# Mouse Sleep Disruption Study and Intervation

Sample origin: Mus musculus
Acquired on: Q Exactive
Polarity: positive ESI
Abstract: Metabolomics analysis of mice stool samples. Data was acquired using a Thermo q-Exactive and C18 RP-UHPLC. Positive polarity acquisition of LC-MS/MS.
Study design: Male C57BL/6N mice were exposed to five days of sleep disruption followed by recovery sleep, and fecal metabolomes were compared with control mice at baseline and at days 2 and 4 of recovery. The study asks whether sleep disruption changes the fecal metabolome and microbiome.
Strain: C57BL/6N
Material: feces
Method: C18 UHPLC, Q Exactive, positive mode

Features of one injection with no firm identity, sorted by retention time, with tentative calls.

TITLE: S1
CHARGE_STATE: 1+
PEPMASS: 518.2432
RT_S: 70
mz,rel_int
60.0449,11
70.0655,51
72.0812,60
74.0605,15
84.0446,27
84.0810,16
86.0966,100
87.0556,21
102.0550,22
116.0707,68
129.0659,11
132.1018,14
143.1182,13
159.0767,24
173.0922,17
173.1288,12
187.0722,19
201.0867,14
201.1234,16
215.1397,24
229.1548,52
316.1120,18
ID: Ion C21H36N5O10+, likely [M+H]+ of C21H35N5O10; structure open. This scan alone may not settle the call. (p = 0.91).
Peaks:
  60.0449: C2H6NO+
  70.0655: C4H8N+
  72.0812: C4H10N+
  74.0605: C3H8NO+
  84.0446: C4H6NO+
  84.0810: C5H10N+
  86.0966: C5H12N+
  87.0556: C3H7N2O+
  102.0550: C4H8NO2+
  116.0707: C5H10NO2+
  129.0659: C5H9N2O2+
  132.1018: C6H14NO2+
  143.1182: C7H15N2O+
  159.0767: C6H11N2O3+
  173.0922: C7H13N2O3+
  173.1288: C8H17N2O2+
  187.0722: C7H11N2O4+
  201.0867: C8H13N2O4+
  201.1234: C9H17N2O3+
  215.1397: C10H19N2O3+
  229.1548: C11H21N2O3+

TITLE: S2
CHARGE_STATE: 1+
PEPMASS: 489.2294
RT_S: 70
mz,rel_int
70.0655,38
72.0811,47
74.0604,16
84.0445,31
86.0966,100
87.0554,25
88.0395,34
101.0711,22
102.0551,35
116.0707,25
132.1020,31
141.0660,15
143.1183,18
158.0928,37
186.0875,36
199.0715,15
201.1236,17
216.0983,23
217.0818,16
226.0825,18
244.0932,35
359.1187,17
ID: Tentatively CCC(C)C(NC(=O)C(CC(N)=O)NC(=O)C(CCC(=O)O)NC(=O)C(N)CC(N)=O)C(=O)O or a related isomer (C19H32N6O9, [M+H]+). This scan alone may not settle the call. (p = 0.51).
Structure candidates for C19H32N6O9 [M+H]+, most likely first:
  CCC(C)C(NC(=O)C(CC(N)=O)NC(=O)C(CCC(=O)O)NC(=O)C(N)CC(N)=O)C(=O)O, p=15%
  CC(C)CC(NC(=O)C(CC(N)=O)NC(=O)C(CCC(=O)O)NC(=O)C(N)CC(N)=O)C(=O)O (in silico), p=4%
  something else, p=81%
Peaks:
  70.0655: C4H8N+
  72.0811: C4H10N+
  74.0604: C3H8NO+
  84.0445: C4H6NO+
  86.0966: C5H12N+
  87.0554: C3H7N2O+
  88.0395: C3H6NO2+
  101.0711: C4H9N2O+
  102.0551: C4H8NO2+
  116.0707: C5H10NO2+
  132.1020: C6H14NO2+
  141.0660: C6H9N2O2+
  143.1183: C7H15N2O+
  158.0928: C6H12N3O2+
  186.0875: C7H12N3O3+
  201.1236: C9H17N2O3+
  216.0983: C8H14N3O4+
  217.0818: C8H13N2O5+
  226.0825: C9H12N3O4+
  244.0932: C9H14N3O5+
  359.1187: C13H19N4O8+ (C6H14N2O lost)

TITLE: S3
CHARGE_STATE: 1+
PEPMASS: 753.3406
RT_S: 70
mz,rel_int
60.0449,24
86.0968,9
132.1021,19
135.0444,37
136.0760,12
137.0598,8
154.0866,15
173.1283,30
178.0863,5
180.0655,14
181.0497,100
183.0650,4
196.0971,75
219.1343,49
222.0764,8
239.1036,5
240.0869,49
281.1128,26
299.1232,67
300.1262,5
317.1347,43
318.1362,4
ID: By mass alone: 86.0968 C5H12N+, 60.0449 C2H6NO+.

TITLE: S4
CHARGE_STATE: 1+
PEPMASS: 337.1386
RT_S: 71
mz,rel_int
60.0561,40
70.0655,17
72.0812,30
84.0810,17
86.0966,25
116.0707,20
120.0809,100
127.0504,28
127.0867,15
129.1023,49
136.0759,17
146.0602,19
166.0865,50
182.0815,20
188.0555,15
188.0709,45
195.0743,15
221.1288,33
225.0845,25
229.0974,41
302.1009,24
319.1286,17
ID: Ion C16H21N2O6+, likely [M+H]+ of C16H20N2O6; structure open. This scan alone may not settle the call. (p = 0.83).
Structure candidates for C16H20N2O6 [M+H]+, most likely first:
  NC(Cc1cn(C2OCC(O)C(O)C2O)c2ccccc12)C(=O)O, p=7%
  NC(Cc1c(C2OCC(O)C(O)C2O)[nH]c2ccccc12)C(=O)O, p=6%
  NC(Cc1cn(C2OC(CO)C(O)C2O)c2ccccc12)C(=O)O (in silico), p=4%
  O=C(O)C1Cc2c([nH]c3ccccc23)C(C(O)C(O)C(O)CO)N1, p=4%
  something else, p=79%
Peaks:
  70.0655: C4H8N+
  72.0812: C4H10N+
  84.0810: C5H10N+
  86.0966: C5H12N+
  116.0707: C5H10NO2+
  127.0504: C5H7N2O2+
  127.0867: C6H11N2O+
  129.1023: C6H13N2O+
  136.0759: C8H10NO+
  146.0602: C9H8NO+ (C7H13NO5 lost)
  166.0865: C9H12NO2+ (C7H9NO4 lost)
  182.0815: C9H12NO3+ (C7H9NO3 lost)
  188.0555: C7H10NO5+ (C9H11NO lost)
  188.0709: C11H10NO2+ (C5H11NO4 lost)
  221.1288: C12H17N2O2+ (C4H4O4 lost)
  229.0974: C13H13N2O2+ (C3H8O4 lost)
  302.1009: C16H16NO5+ (H2O + NH3 lost)
  319.1286: C16H19N2O5+ (H2O lost)

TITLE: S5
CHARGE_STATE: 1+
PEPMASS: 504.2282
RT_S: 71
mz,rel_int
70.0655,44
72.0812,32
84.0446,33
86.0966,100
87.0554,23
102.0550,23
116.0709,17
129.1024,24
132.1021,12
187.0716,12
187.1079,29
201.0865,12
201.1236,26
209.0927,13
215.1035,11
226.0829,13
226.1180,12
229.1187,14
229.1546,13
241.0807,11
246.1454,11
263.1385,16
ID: Ion C20H34N5O10+, likely [M+H]+ of C20H33N5O10; structure open. (p = 0.71).
Peaks:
  70.0655: C4H8N+
  72.0812: C4H10N+
  84.0446: C4H6NO+
  86.0966: C5H12N+
  87.0554: C3H7N2O+
  102.0550: C4H8NO2+
  116.0709: C5H10NO2+
  129.1024: C6H13N2O+
  132.1021: C6H14NO2+
  187.0716: C7H11N2O4+
  187.1079: C8H15N2O3+
  201.0865: C8H13N2O4+
  201.1236: C9H17N2O3+
  209.0927: C10H13N2O3+
  215.1035: C9H15N2O4+
  226.0829: C9H12N3O4+
  226.1180: C10H16N3O3+
  229.1187: C10H17N2O4+
  229.1546: C11H21N2O3+
  246.1454: C10H20N3O4+
  263.1385: C14H19N2O3+

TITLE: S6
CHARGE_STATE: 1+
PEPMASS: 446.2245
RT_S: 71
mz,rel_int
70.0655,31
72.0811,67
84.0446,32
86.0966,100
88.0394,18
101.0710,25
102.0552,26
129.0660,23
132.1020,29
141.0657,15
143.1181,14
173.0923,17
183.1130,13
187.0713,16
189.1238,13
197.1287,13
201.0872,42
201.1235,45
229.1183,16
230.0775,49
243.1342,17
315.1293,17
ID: Ion C18H32N5O8+, likely [M+H]+ of C18H31N5O8; structure open. This scan alone may not settle the call. (p = 0.91).
Peaks:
  70.0655: C4H8N+
  72.0811: C4H10N+
  84.0446: C4H6NO+
  86.0966: C5H12N+
  88.0394: C3H6NO2+
  101.0710: C4H9N2O+
  102.0552: C4H8NO2+
  129.0660: C5H9N2O2+
  132.1020: C6H14NO2+
  141.0657: C6H9N2O2+
  143.1181: C7H15N2O+
  173.0923: C7H13N2O3+
  183.1130: C9H15N2O2+
  187.0713: C7H11N2O4+
  189.1238: C8H17N2O3+
  197.1287: C10H17N2O2+
  201.0872: C8H13N2O4+
  201.1235: C9H17N2O3+
  229.1183: C10H17N2O4+
  230.0775: C8H12N3O5+
  243.1342: C11H19N2O4+
  315.1293: C12H19N4O6+ (C6H13NO2 lost)

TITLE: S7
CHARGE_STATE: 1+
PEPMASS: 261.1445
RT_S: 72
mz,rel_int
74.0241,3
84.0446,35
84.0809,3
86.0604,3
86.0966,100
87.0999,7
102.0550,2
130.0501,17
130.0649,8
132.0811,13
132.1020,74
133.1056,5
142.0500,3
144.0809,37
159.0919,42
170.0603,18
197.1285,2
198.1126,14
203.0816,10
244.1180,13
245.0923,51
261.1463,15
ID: Tentatively gamma-Glutamylleucine, CC(C)CC(NC(=O)CCC(N)C(=O)O)C(=O)O or a related isomer (C11H20N2O5, [M+H]+). Class: Carboxylic acids and derivatives. (p = 0.52).
Structure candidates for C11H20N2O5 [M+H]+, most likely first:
  gamma-Glutamylleucine, CC(C)CC(NC(=O)CCC(N)C(=O)O)C(=O)O, p=52%
  gamma-Glu-Ile, CCC(C)C(NC(=O)CCC(N)C(=O)O)C(=O)O, p=5%
  something else, p=43%
Peaks:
  84.0446: C4H6NO+ (C7H15NO4 lost)
  86.0966: C5H12N+ (C6H9NO5 lost)
  130.0501: C5H8NO3+ (C6H13NO2 lost)
  130.0649: C9H8N+ (C2H13NO5 lost)
  132.0811: C9H10N+ (C2H11NO5 lost)
  132.1020: C6H14NO2+ (C5H7NO3 lost)
  144.0809: C10H10N+ (CH11NO5 lost)
  159.0919: C10H11N2+ (CH10O5 lost)
  198.1126: C10H16NO3+ (CH5NO2 lost)
  244.1180: C11H18NO5+ (NH3 lost)
  261.1463: precursor

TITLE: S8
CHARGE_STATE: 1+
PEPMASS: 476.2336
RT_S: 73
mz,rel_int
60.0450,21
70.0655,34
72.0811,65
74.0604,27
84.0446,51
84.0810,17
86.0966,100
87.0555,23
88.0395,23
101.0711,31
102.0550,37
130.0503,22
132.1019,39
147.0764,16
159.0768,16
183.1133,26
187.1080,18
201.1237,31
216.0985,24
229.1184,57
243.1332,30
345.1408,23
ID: Tentative composition C19H34N5O9+. (p = 0.53).
Peaks:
  60.0450: C2H6NO+
  70.0655: C4H8N+
  72.0811: C4H10N+
  74.0604: C3H8NO+
  84.0446: C4H6NO+
  84.0810: C5H10N+
  86.0966: C5H12N+
  87.0555: C3H7N2O+
  88.0395: C3H6NO2+
  101.0711: C4H9N2O+
  102.0550: C4H8NO2+
  130.0503: C5H8NO3+
  132.1019: C6H14NO2+
  147.0764: C5H11N2O3+
  159.0768: C6H11N2O3+
  183.1133: C9H15N2O2+
  187.1080: C8H15N2O3+
  201.1237: C9H17N2O3+
  216.0985: C8H14N3O4+
  229.1184: C10H17N2O4+
  243.1332: C11H19N2O4+
  345.1408: C13H21N4O7+ (C6H13NO2 lost)

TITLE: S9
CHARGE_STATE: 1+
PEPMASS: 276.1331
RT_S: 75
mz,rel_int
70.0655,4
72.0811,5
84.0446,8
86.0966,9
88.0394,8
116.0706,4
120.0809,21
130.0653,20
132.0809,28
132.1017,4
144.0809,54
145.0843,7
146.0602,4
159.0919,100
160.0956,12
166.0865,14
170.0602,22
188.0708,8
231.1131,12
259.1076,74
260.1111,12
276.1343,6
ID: Tentatively tryptophylalanine, CC(NC(=O)C(N)Cc1c[nH]c2ccccc12)C(=O)O or a related isomer (C14H17N3O3, [M+H]+). (p = 0.65).
Structure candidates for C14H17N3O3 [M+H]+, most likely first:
  tryptophylalanine, CC(NC(=O)C(N)Cc1c[nH]c2ccccc12)C(=O)O, p=65%
  Alanyl-tryptophan, CC(N)C(=O)NC(Cc1c[nH]c2ccccc12)C(=O)O, p=4%
  something else, p=31%
Peaks:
  72.0811: C4H10N+
  84.0446: C4H6NO+ (C10H12N2O2 lost)
  86.0966: C5H12N+ (C9H6N2O3 lost)
  88.0394: C3H6NO2+ (C11H12N2O lost)
  130.0653: C9H8N+ (C5H10N2O3 lost)
  132.0809: C9H10N+ (C5H8N2O3 lost)
  144.0809: C10H10N+ (C4H8N2O3 lost)
  159.0919: C10H11N2+ (C4H7NO3 lost)
  166.0865: C9H12NO2+ (C5H6N2O lost)
  170.0602: C11H8NO+ (C3H10N2O2 lost)
  188.0708: C11H10NO2+ (C3H8N2O lost)
  231.1131: C13H15N2O2+ (CH3NO lost)
  259.1076: C14H15N2O3+ (NH3 lost)
  276.1343: precursor

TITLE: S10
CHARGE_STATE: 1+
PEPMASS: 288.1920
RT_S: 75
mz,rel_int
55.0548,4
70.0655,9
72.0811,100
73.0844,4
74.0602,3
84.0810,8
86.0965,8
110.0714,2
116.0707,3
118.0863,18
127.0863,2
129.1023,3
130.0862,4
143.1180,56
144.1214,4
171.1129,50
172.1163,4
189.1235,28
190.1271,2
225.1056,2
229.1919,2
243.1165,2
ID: Tentatively Val-Ala-Val, CC(NC(=O)C(N)C(C)C)C(=O)NC(C(=O)O)C(C)C or a related isomer (C13H25N3O4, [M+H]+). (p = 0.52).
Structure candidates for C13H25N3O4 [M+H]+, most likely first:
  Val-Ala-Val, CC(NC(=O)C(N)C(C)C)C(=O)NC(C(=O)O)C(C)C, p=52%
  something else, p=48%
Peaks:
  70.0655: C4H8N+
  72.0811: C4H10N+
  84.0810: C5H10N+
  86.0965: C5H12N+
  118.0863: C5H12NO2+ (C8H14N2O2 lost)
  143.1180: C7H15N2O+ (C6H11NO3 lost)
  171.1129: C8H15N2O2+ (C5H11NO2 lost)
  189.1235: C8H17N2O3+ (C5H9NO lost)

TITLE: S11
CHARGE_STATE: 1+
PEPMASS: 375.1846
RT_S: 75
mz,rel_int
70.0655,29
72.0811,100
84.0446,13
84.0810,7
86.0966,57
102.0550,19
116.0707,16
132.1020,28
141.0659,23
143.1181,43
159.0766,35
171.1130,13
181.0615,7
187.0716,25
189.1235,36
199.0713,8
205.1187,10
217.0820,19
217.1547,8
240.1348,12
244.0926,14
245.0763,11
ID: Ion C15H27N4O7+, likely [M+H]+ of C15H26N4O7; structure open. Class: Polypeptides. This scan alone may not settle the call. (p = 0.80).
Peaks:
  70.0655: C4H8N+
  72.0811: C4H10N+
  84.0446: C4H6NO+
  84.0810: C5H10N+
  86.0966: C5H12N+
  102.0550: C4H8NO2+
  116.0707: C5H10NO2+
  132.1020: C6H14NO2+
  141.0659: C6H9N2O2+
  143.1181: C7H15N2O+
  159.0766: C6H11N2O3+
  171.1130: C8H15N2O2+
  181.0615: C8H9N2O3+ (C7H18N2O4 lost)
  187.0716: C7H11N2O4+ (C8H16N2O3 lost)
  189.1235: C8H17N2O3+ (C7H10N2O4 lost)
  199.0713: C8H11N2O4+ (C7H16N2O3 lost)
  205.1187: C8H17N2O4+ (C7H10N2O3 lost)
  217.0820: C8H13N2O5+ (C7H14N2O2 lost)
  217.1547: C10H21N2O3+ (C5H6N2O4 lost)
  240.1348: C11H18N3O3+ (C4H9NO4 lost)
  244.0926: C9H14N3O5+ (C6H13NO2 lost)
  245.0763: C9H13N2O6+ (C6H14N2O lost)

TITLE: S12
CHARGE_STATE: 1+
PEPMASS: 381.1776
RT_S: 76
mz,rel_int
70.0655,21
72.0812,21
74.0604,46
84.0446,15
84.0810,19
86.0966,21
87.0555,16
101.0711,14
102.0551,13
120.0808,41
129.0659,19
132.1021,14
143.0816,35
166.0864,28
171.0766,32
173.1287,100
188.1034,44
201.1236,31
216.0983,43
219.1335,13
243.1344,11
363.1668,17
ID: Likely Asn-Thr-Phe, CC(O)C(NC(=O)C(N)CC(N)=O)C(=O)NC(Cc1ccccc1)C(=O)O or a close isomer (C17H24N4O6, [M+H]+). (p = 0.71).
Structure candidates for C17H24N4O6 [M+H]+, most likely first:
  Asn-Thr-Phe, CC(O)C(NC(=O)C(N)CC(N)=O)C(=O)NC(Cc1ccccc1)C(=O)O, p=71%
  something else, p=29%
Peaks:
  70.0655: C4H8N+
  72.0812: C4H10N+
  74.0604: C3H8NO+
  84.0446: C4H6NO+
  84.0810: C5H10N+
  86.0966: C5H12N+
  87.0555: C3H7N2O+
  101.0711: C4H9N2O+
  102.0551: C4H8NO2+
  129.0659: C5H9N2O2+
  132.1021: C6H14NO2+
  143.0816: C6H11N2O2+
  166.0864: C9H12NO2+
  171.0766: C7H11N2O3+
  173.1287: C8H17N2O2+
  188.1034: C7H14N3O3+ (C10H11NO3 lost)
  201.1236: C9H17N2O3+ (C8H8N2O3 lost)
  216.0983: C8H14N3O4+ (C9H11NO2 lost)
  219.1335: C9H19N2O4+ (C8H6N2O2 lost)
  243.1344: C11H19N2O4+ (C6H6N2O2 lost)
  363.1668: C17H23N4O5+ (H2O lost)

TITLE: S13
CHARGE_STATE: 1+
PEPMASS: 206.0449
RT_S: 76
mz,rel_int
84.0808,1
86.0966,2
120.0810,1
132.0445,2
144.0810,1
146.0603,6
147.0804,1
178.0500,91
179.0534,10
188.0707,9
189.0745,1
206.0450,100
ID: Likely xanthurenic acid, O=C(O)c1cc(O)c2cccc(O)c2n1 (C10H7NO4, [M+H]+). (p = 0.74).
Structure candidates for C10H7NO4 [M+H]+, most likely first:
  xanthurenic acid, O=C(O)c1cc(O)c2cccc(O)c2n1, p=74%
  something else, p=26%
Peaks:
  178.0500: C9H8NO3+ (CO lost)
  206.0450: precursor

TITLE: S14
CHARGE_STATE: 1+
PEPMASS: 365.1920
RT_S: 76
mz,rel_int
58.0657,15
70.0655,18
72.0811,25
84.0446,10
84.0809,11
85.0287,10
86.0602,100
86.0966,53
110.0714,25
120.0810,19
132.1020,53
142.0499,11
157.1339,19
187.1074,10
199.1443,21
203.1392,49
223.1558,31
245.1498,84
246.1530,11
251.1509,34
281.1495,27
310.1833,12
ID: Tentative composition C15H29N2O8+. The call may need more than this one scan. (p = 0.55).
Peaks:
  58.0657: C3H8N+
  70.0655: C4H8N+
  72.0811: C4H10N+
  84.0446: C4H6NO+
  84.0809: C5H10N+
  85.0287: C4H5O2+
  86.0602: C4H8NO+
  86.0966: C5H12N+
  132.1020: C6H14NO2+
  142.0499: C6H8NO3+
  157.1339: C8H17N2O+
  187.1074: C8H15N2O3+ (C7H14O5 lost)
  199.1443: C10H19N2O2+ (C5H10O6 lost)
  203.1392: C9H19N2O3+ (C6H10O5 lost)
  223.1558: C10H23O5+ (C5H6N2O3 lost)
  245.1498: C11H21N2O4+ (C4H8O4 lost)
  251.1509: C11H23O6+ (C4H6N2O2 lost)
  281.1495: C14H21N2O4+ (CH8O4 lost)

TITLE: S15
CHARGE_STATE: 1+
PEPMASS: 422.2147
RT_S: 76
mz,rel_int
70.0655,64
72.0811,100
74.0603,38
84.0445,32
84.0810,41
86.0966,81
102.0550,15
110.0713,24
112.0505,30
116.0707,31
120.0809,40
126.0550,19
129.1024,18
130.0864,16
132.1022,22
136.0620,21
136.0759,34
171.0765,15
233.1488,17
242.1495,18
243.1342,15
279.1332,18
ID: Tentative composition C17H32N3O9+. Another ion of the same compound would help confirm this. (p = 0.85).
Peaks:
  70.0655: C4H8N+
  72.0811: C4H10N+
  74.0603: C3H8NO+
  84.0445: C4H6NO+
  84.0810: C5H10N+
  86.0966: C5H12N+
  102.0550: C4H8NO2+
  110.0713: C5H8N3+
  112.0505: C4H6N3O+
  116.0707: C5H10NO2+
  126.0550: C6H8NO2+
  129.1024: C6H13N2O+
  130.0864: C6H12NO2+
  132.1022: C6H14NO2+
  136.0759: C8H10NO+
  171.0765: C7H11N2O3+
  233.1488: C10H21N2O4+ (C7H11NO5 lost)
  242.1495: C11H20N3O3+ (C6H12O6 lost)
  243.1342: C11H19N2O4+ (C6H13NO5 lost)
  279.1332: C14H19N2O4+ (C3H13NO5 lost)

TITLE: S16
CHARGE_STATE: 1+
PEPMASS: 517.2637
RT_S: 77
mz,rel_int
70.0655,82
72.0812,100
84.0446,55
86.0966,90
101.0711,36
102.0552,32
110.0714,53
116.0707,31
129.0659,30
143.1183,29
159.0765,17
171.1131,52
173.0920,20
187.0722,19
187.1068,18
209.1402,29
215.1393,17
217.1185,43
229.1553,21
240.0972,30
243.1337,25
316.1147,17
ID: Tentative composition C21H37N6O9+. The call may need more than this one scan. (p = 0.57).
Peaks:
  70.0655: C4H8N+
  72.0812: C4H10N+
  84.0446: C4H6NO+
  86.0966: C5H12N+
  101.0711: C4H9N2O+
  102.0552: C4H8NO2+
  110.0714: C5H8N3+
  116.0707: C5H10NO2+
  129.0659: C5H9N2O2+
  143.1183: C7H15N2O+
  159.0765: C6H11N2O3+
  171.1131: C8H15N2O2+
  173.0920: C7H13N2O3+
  209.1402: C10H17N4O+
  215.1393: C10H19N2O3+
  229.1553: C11H21N2O3+
  240.0972: C10H14N3O4+
  316.1147: C12H18N3O7+

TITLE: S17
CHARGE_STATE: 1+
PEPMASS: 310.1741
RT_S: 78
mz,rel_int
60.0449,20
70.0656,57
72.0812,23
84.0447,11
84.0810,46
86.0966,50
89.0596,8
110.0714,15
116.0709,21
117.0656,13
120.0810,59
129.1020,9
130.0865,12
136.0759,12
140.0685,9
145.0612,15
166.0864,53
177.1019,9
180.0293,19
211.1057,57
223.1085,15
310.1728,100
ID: Ion C13H25N3NaO4+, likely [M+Na]+ of C13H25N3O4; structure open. (p = 0.73).
Peaks:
  60.0449: C2H6NO+
  70.0656: C4H8N+
  72.0812: C4H10N+
  84.0447: C4H6NO+
  84.0810: C5H10N+
  86.0966: C5H12N+
  89.0596: C4H9O2+
  110.0714: C5H8N3+
  116.0709: C5H10NO2+ (C8H15N2NaO2 lost)
  117.0656: C4H9N2O2+ (C9H16NNaO2 lost)
  129.1020: C6H13N2O+ (C7H12NNaO3 lost)
  130.0865: C6H12NO2+ (C7H13N2NaO2 lost)
  136.0759: C8H10NO+ (C5H15N2NaO3 lost)
  140.0685: C5H11NNaO2+ (C8H14N2O2 lost)
  145.0612: C5H9N2O3+ (C8H16NNaO lost)
  166.0864: C9H12NO2+ (C4H13N2NaO2 lost)
  177.1019: C10H13N2O+ (C3H12NNaO3 lost)
  211.1057: C8H16N2NaO3+ (C5H9NO lost)
  223.1085: C11H15N2O3+ (C2H10NNaO lost)
  310.1728: precursor

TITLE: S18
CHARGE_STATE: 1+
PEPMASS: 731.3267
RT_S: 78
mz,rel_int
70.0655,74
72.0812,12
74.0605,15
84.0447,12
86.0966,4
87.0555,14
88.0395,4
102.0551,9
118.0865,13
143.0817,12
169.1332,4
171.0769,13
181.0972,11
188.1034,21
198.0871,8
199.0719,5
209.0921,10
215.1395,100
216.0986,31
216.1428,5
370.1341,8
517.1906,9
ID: Ion C29H47N8O14+, likely [M+H]+ of C29H46N8O14; structure open. (p = 0.77).
Peaks:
  70.0655: C4H8N+
  72.0812: C4H10N+
  74.0605: C3H8NO+
  84.0447: C4H6NO+
  86.0966: C5H12N+
  87.0555: C3H7N2O+
  88.0395: C3H6NO2+
  102.0551: C4H8NO2+
  118.0865: C5H12NO2+
  143.0817: C6H11N2O2+
  169.1332: C9H17N2O+
  171.0769: C7H11N2O3+
  181.0972: C9H13N2O2+
  188.1034: C7H14N3O3+
  198.0871: C8H12N3O3+
  209.0921: C10H13N2O3+
  215.1395: C10H19N2O3+

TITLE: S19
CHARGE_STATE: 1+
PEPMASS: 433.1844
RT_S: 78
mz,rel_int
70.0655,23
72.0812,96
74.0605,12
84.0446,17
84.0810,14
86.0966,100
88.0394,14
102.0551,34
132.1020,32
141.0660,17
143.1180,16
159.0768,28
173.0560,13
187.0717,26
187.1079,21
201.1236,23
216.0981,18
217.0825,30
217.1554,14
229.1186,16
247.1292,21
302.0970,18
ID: By mass alone: 102.0551 C4H8NO2+, 88.0394 C3H6NO2+, 86.0966 C5H12N+, 84.0810 C5H10N+, 84.0446 C4H6NO+, 74.0605 C3H8NO+, 72.0812 C4H10N+, 70.0655 C4H8N+.

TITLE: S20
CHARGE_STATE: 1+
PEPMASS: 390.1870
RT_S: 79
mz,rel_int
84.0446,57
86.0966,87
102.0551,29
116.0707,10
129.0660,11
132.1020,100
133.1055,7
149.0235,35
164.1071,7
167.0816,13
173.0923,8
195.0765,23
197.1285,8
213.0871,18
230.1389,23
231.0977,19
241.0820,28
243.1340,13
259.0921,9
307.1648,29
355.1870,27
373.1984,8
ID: Tentatively Glu-Glu-Leu, CC(C)CC(NC(=O)C(CCC(=O)O)NC(=O)C(N)CCC(=O)O)C(=O)O or a related isomer (C16H27N3O8, [M+H]+). Class: Polypeptides. This scan alone may not settle the call. (p = 0.51).
Structure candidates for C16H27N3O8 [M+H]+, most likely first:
  Glu-Glu-Leu, CC(C)CC(NC(=O)C(CCC(=O)O)NC(=O)C(N)CCC(=O)O)C(=O)O, p=28%
  Glu-Glu-Ile, CCC(C)C(NC(=O)C(CCC(=O)O)NC(=O)C(N)CCC(=O)O)C(=O)O, p=8%
  something else, p=64%
Peaks:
  84.0446: C4H6NO+
  86.0966: C5H12N+
  102.0551: C4H8NO2+
  116.0707: C5H10NO2+
  129.0660: C5H9N2O2+
  132.1020: C6H14NO2+
  149.0235: C8H5O3+
  164.1071: C10H14NO+
  167.0816: C8H11N2O2+
  173.0923: C7H13N2O3+
  195.0765: C9H11N2O3+ (C7H17NO5 lost)
  197.1285: C10H17N2O2+ (C6H11NO6 lost)
  213.0871: C9H13N2O4+ (C7H15NO4 lost)
  230.1389: C11H20NO4+ (C5H8N2O4 lost)
  231.0977: C9H15N2O5+ (C7H13NO3 lost)
  241.0820: C10H13N2O5+ (C6H15NO3 lost)
  243.1340: C11H19N2O4+ (C5H9NO4 lost)
  259.0921: C10H15N2O6+ (C6H13NO2 lost)

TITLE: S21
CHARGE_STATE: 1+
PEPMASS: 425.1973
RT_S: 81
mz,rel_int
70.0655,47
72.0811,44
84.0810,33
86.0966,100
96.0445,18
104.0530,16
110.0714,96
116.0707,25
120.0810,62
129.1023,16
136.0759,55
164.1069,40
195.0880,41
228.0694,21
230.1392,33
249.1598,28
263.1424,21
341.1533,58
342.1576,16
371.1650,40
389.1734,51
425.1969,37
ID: Ion C17H30N4NaO7+, likely [M+Na]+ of C17H30N4O7; structure open. Another ion of the same compound would help confirm this. (p = 0.79).
Peaks:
  70.0655: C4H8N+
  72.0811: C4H10N+
  84.0810: C5H10N+
  86.0966: C5H12N+
  96.0445: C5H6NO+
  110.0714: C5H8N3+
  116.0707: C5H10NO2+
  129.1023: C6H13N2O+
  136.0759: C8H10NO+
  164.1069: C10H14NO+
  230.1392: C11H20NO4+ (C6H10N3NaO3 lost)
  249.1598: C14H21N2O2+ (C3H9N2NaO5 lost)
  425.1969: precursor

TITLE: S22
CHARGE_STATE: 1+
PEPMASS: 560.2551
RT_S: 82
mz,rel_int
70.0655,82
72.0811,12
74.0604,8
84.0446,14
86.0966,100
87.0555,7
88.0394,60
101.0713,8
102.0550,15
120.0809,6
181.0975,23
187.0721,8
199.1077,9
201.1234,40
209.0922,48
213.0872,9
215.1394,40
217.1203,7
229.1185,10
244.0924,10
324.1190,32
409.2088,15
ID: Ion C23H38N5O11+, likely [M+H]+ of C23H37N5O11; structure open. (p = 0.79).
Peaks:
  70.0655: C4H8N+
  72.0811: C4H10N+
  74.0604: C3H8NO+
  84.0446: C4H6NO+
  86.0966: C5H12N+
  87.0555: C3H7N2O+
  88.0394: C3H6NO2+
  101.0713: C4H9N2O+
  102.0550: C4H8NO2+
  181.0975: C9H13N2O2+
  187.0721: C7H11N2O4+
  199.1077: C9H15N2O3+
  201.1234: C9H17N2O3+
  209.0922: C10H13N2O3+
  213.0872: C9H13N2O4+
  215.1394: C10H19N2O3+
  229.1185: C10H17N2O4+
  244.0924: C9H14N3O5+
  324.1190: C14H18N3O6+
